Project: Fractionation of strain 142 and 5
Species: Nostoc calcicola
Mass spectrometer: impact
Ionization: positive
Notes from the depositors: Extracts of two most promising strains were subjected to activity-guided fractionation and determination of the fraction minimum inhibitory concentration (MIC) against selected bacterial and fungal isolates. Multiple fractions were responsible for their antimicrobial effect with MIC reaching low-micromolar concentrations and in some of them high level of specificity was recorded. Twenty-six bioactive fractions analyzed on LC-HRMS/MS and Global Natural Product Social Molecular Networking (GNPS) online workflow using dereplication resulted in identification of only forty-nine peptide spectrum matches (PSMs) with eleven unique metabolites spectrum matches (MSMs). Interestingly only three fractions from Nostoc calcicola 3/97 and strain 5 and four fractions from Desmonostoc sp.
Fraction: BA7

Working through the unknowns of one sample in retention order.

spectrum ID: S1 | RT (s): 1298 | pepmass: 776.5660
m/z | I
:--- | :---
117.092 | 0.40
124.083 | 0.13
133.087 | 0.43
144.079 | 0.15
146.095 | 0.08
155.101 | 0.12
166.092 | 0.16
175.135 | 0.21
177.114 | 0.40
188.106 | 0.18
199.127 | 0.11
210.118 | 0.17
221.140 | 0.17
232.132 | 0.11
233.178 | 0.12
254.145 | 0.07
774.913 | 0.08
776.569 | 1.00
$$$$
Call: No confident match or formula.

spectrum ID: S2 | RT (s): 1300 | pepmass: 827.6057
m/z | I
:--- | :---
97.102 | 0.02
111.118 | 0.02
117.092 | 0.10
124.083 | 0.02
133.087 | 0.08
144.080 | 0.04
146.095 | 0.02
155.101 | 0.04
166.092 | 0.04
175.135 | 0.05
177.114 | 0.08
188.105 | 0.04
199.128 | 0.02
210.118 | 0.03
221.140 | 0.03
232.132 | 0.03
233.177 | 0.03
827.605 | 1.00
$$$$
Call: Small ions: 111.118 C8H15+, 97.102 C7H13+.

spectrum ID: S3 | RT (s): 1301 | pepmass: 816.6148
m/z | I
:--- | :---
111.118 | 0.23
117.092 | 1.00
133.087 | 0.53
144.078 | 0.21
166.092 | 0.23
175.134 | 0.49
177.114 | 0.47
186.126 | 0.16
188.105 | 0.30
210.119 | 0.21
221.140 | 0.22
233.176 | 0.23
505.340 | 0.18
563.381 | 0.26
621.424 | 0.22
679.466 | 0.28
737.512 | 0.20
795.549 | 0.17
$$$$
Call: Small ions: 111.118 C8H15+.

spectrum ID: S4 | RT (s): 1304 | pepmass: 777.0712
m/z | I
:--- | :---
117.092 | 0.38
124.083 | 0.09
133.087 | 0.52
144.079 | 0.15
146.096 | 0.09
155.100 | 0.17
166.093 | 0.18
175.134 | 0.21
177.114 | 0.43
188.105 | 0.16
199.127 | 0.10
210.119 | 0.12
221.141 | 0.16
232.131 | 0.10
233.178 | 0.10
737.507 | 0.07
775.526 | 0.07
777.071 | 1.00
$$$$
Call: No annotation.

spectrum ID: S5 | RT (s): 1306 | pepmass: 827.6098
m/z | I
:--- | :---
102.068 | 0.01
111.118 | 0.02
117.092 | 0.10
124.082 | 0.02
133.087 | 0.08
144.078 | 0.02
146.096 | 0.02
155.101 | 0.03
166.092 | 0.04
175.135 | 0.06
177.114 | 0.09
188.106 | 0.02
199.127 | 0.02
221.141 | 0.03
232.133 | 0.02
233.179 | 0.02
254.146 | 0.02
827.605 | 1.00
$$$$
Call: Small ions: 111.118 C8H15+.

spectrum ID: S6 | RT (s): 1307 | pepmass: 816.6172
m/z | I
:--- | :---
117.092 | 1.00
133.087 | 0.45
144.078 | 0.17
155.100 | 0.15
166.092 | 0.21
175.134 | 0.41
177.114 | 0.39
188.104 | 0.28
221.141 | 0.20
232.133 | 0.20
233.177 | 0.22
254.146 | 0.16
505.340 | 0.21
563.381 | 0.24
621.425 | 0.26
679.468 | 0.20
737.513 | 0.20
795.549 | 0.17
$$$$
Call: No confident match or formula.

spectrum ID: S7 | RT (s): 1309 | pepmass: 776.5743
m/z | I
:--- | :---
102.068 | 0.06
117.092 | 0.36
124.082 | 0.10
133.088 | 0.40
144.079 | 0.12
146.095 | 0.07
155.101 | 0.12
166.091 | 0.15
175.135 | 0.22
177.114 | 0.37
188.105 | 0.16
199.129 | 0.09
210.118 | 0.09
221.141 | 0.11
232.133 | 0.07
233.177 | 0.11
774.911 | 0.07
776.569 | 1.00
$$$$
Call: Not annotated.

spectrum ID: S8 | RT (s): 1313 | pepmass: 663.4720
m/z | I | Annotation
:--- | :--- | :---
102.069 | 0.26 | 
115.076 | 0.09 | C6H11O2+
117.092 | 0.57 | C6H13O2+
124.082 | 0.28 | 
133.087 | 0.83 | 
144.079 | 0.24 | 
146.096 | 0.22 | 
155.101 | 0.28 | 
166.092 | 0.23 | 
168.110 | 0.11 | 
175.136 | 0.22 | C9H19O3+
177.114 | 0.51 | 
188.106 | 0.17 | 
199.127 | 0.10 | 
210.119 | 0.12 | 
221.142 | 0.15 | 
233.177 | 0.13 | C12H25O4+
663.471 | 1.00 | C33H68NaO11+ (precursor)
$$$$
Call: Best ion formula, uncertain: C33H68NaO11+.

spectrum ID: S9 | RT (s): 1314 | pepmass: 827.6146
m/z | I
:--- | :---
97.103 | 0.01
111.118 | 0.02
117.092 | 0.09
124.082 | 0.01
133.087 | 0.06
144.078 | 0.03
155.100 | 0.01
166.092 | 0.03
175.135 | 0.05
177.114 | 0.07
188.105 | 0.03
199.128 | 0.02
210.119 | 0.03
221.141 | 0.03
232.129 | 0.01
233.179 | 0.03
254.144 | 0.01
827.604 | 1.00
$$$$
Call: Small ions: 111.118 C8H15+, 97.103 C7H13+.

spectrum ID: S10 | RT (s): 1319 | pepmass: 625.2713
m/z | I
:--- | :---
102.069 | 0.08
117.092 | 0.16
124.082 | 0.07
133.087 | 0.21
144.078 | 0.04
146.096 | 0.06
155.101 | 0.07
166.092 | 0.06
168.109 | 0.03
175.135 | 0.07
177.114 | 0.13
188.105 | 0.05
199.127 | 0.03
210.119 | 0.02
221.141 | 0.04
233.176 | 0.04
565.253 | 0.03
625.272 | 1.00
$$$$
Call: Precursor loses C2H4O2 to 565.253.

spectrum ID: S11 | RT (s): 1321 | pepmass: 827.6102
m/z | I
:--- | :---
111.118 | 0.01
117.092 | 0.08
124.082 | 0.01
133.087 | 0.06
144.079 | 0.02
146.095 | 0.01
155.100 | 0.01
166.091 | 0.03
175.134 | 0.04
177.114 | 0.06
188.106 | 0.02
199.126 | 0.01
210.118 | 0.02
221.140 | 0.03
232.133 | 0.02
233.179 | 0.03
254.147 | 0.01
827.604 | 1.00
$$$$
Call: Small ions: 111.118 C8H15+.

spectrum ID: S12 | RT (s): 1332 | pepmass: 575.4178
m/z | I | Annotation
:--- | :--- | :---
89.060 | 0.02 | C4H9O2+
102.069 | 0.05 | 
111.119 | 0.02 | C8H15+
117.092 | 0.08 | C6H13O2+
124.081 | 0.05 | 
125.133 | 0.02 | C9H17+
133.087 | 0.14 | 
144.078 | 0.03 | 
146.096 | 0.03 | 
155.101 | 0.05 | 
175.133 | 0.02 | C9H19O3+
177.113 | 0.09 | 
188.105 | 0.02 | 
210.117 | 0.02 | 
221.142 | 0.02 | 
233.178 | 0.03 | C12H25O4+
349.186 | 0.02 | C14H30NaO8+
575.418 | 1.00 | C29H60NaO9+ (precursor)
$$$$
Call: Best ion formula, uncertain: C29H60NaO9+. This ion alone may not settle the call.

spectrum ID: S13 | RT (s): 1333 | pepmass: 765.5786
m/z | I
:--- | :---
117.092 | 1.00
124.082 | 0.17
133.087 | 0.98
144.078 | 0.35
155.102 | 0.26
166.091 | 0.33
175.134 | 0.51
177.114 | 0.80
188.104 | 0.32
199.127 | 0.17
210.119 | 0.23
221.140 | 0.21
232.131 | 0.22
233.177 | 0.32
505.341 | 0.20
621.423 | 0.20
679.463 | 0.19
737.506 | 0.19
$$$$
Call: No confident match or formula.

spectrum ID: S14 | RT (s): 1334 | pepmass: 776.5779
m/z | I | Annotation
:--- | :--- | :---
115.077 | 0.04 | C6H11O2+
117.092 | 0.25 | C6H13O2+
124.082 | 0.05 | 
133.087 | 0.21 | 
144.077 | 0.07 | 
155.101 | 0.07 | 
166.091 | 0.08 | 
175.133 | 0.14 | C9H19O3+
177.114 | 0.22 | 
188.104 | 0.09 | 
199.126 | 0.08 | 
210.117 | 0.06 | 
221.139 | 0.11 | 
232.130 | 0.05 | 
233.176 | 0.08 | C12H25O4+
774.531 | 0.07 | 
774.911 | 0.04 | 
776.567 | 1.00 | 
$$$$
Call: Best ion formula, uncertain: C38H82NO14+. This spectrum alone may not be enough to confirm it.
Candidates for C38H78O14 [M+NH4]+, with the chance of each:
  CCCCCCCCCCCCOCCOCCOCCOCCOCCOCCOCCOCCOCCOCCOCCOCCOCCO 0.17
  none of these 0.83

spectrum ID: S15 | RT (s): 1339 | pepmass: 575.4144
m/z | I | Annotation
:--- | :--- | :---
102.068 | 0.06 | 
111.117 | 0.02 | C8H15+
115.078 | 0.01 | 
117.092 | 0.12 | C6H13O2+
124.082 | 0.07 | 
131.072 | 0.02 | 
133.087 | 0.14 | 
144.077 | 0.02 | 
146.094 | 0.03 | 
155.101 | 0.04 | 
166.092 | 0.05 | 
175.135 | 0.07 | C9H19O3+
177.114 | 0.09 | 
188.103 | 0.02 | 
199.125 | 0.03 | 
221.141 | 0.01 | 
305.159 | 0.02 | 
575.418 | 1.00 | C29H60NaO9+ (precursor)
$$$$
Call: Best ion formula, uncertain: C29H60NaO9+. This ion alone may not settle the call.

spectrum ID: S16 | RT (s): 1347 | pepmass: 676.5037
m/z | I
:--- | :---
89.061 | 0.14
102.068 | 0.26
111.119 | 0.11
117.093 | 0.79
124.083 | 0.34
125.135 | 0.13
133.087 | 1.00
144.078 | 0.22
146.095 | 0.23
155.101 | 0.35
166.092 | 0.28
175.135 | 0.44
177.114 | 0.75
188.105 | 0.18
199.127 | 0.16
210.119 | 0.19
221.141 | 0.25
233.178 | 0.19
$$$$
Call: Small ions: 125.135 C9H17+, 111.119 C8H15+, 89.061 C4H9O2+.

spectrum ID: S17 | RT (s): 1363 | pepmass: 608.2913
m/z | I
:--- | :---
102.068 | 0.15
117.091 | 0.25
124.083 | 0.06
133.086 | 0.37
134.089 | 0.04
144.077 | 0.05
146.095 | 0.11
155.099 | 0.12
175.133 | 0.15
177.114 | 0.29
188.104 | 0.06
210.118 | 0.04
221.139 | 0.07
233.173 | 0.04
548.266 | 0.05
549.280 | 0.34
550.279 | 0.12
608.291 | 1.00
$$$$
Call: Precursor loses C2H4O2 to 548.266.

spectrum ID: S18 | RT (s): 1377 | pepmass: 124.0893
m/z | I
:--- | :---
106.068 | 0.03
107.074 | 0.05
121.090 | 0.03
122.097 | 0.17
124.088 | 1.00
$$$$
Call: Best ion formula, uncertain: C6H10N3+.

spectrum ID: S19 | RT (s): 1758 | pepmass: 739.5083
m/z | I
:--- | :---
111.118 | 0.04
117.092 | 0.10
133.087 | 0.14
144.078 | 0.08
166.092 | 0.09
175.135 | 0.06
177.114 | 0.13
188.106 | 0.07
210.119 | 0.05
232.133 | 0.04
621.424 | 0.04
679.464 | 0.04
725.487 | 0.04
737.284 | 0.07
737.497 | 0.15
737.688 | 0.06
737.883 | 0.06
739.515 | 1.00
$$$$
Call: Small ions: 111.118 C8H15+.

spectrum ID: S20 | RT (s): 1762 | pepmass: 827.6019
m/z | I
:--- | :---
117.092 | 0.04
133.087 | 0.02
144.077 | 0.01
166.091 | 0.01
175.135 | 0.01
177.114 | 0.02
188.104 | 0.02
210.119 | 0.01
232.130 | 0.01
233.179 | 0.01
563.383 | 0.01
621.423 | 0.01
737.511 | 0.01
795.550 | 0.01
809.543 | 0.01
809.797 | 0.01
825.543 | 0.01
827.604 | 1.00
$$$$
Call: No annotation.

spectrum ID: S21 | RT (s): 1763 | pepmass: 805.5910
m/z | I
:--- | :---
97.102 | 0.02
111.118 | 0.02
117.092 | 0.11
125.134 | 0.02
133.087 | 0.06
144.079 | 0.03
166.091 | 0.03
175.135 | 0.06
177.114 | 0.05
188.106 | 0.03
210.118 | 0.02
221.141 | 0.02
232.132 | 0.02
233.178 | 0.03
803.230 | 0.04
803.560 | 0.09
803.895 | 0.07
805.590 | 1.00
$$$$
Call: Small ions: 125.134 C9H17+, 111.118 C8H15+, 97.102 C7H13+.

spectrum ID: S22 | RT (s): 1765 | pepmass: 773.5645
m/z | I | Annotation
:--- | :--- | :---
117.092 | 1.00 | C6H13O2+
133.088 | 0.80 | 
144.078 | 0.29 | 
155.101 | 0.17 | 
166.092 | 0.43 | 
175.135 | 0.47 | C9H19O3+
177.114 | 0.74 | 
188.105 | 0.40 | 
210.119 | 0.39 | 
221.140 | 0.22 | 
232.131 | 0.23 | 
233.177 | 0.24 | C12H25O4+
254.145 | 0.15 | 
679.467 | 0.16 | 
737.512 | 0.17 | 
758.260 | 0.23 | 
758.513 | 0.16 | 
771.907 | 0.22 | 
$$$$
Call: Ion C39H81O14+, likely [M+H]+ of C39H80O14; structure open.

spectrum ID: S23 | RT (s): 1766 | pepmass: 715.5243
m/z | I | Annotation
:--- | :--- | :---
102.068 | 0.15 | 
117.092 | 1.00 | C6H13O2+
124.082 | 0.19 | 
133.087 | 0.84 | 
144.079 | 0.28 | 
146.096 | 0.19 | 
155.100 | 0.22 | 
166.092 | 0.31 | 
175.135 | 0.45 | C9H19O3+
177.114 | 0.72 | 
188.105 | 0.34 | 
210.118 | 0.21 | 
221.140 | 0.25 | 
233.177 | 0.26 | C12H25O4+
713.469 | 0.22 | 
713.672 | 0.36 | 
713.874 | 0.46 | 
713.985 | 0.63 | 
$$$$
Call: Best ion formula, uncertain: C36H75O13+.

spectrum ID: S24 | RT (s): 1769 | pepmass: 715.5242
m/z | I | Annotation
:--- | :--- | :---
102.069 | 0.18 | 
117.092 | 1.00 | C6H13O2+
124.083 | 0.25 | 
133.087 | 0.98 | 
144.079 | 0.31 | 
155.101 | 0.31 | 
166.092 | 0.41 | 
175.135 | 0.42 | C9H19O3+
177.114 | 0.77 | 
188.105 | 0.41 | 
210.119 | 0.26 | 
221.139 | 0.26 | 
232.131 | 0.18 | 
233.177 | 0.21 | C12H25O4+
713.469 | 0.21 | 
713.671 | 0.29 | 
713.871 | 0.44 | 
713.984 | 0.52 | 
$$$$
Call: Best ion formula, uncertain: C36H75O13+.

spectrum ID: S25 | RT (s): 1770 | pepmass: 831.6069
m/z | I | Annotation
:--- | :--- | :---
111.119 | 0.11 | C8H15+
117.093 | 1.00 | C6H13O2+
133.087 | 0.60 | 
144.079 | 0.20 | 
155.101 | 0.12 | 
166.091 | 0.31 | 
175.135 | 0.48 | C9H19O3+
177.114 | 0.52 | 
188.105 | 0.32 | 
199.127 | 0.13 | 
210.118 | 0.24 | 
221.140 | 0.20 | 
232.132 | 0.25 | 
233.177 | 0.20 | C12H25O4+
254.145 | 0.12 | 
737.508 | 0.11 | 
829.108 | 0.15 | 
829.610 | 0.27 | 
$$$$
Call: Ion C42H87O15+, likely [M+H]+ of C42H86O15; structure open. This scan alone may not settle the call.
Candidates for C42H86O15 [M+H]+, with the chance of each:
  CC(O)COC(C)COC(C)COC(C)COC(C)COC(C)COC(C)COC(C)COC(C)COC(C)COC(C)COC(C)COC(C)COC(C)CO 0.11
  none of these 0.89
